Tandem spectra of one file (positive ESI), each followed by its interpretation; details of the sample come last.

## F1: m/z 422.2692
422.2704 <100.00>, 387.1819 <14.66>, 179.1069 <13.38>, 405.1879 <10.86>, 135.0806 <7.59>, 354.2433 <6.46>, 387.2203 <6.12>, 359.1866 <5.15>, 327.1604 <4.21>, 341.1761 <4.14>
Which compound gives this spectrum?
Fragments with one fitting formula: 135.0806 C9H11O+. Observed at 8.2 min.

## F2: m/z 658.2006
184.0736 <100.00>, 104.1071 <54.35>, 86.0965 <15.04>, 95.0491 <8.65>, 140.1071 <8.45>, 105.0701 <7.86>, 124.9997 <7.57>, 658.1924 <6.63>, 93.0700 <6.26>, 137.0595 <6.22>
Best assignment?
Fragments with one fitting formula: 140.1071 C8H14NO+, 105.0701 C8H9+, 104.1071 C5H14NO+, 95.0491 C6H7O+, 93.0700 C7H9+, 86.0965 C5H12N+. Observed at 8.2 min.

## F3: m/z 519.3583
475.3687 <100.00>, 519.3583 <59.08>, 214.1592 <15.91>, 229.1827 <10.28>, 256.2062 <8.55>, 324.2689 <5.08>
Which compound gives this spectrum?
Ion C33H47N2O3+, likely [M+H]+ of C33H46N2O3; structure open. (p = 0.73). Observed at 8.2 min.
Annotated peaks: 519.3583 = C33H47N2O3+ (precursor); 475.3687 = C32H47N2O+ (CO2 lost); 324.2689 = C23H34N+; 256.2062 = C18H26N+; 229.1827 = C16H23N+•; 214.1592 = C15H20N+

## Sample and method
Source given for the study: Ocean Environmental Samples
Acquired on: Q Exactive
Study design: Environmental ocean samples from a plumes and blooms study were profiled by untargeted LC-MS on a Q Exactive. Domoic acid and related standards are included as reference compounds.
Run details: method: Q Exactive LC-MS
Dataset: 220420 PlumesBlooms EnvMetabOrbi
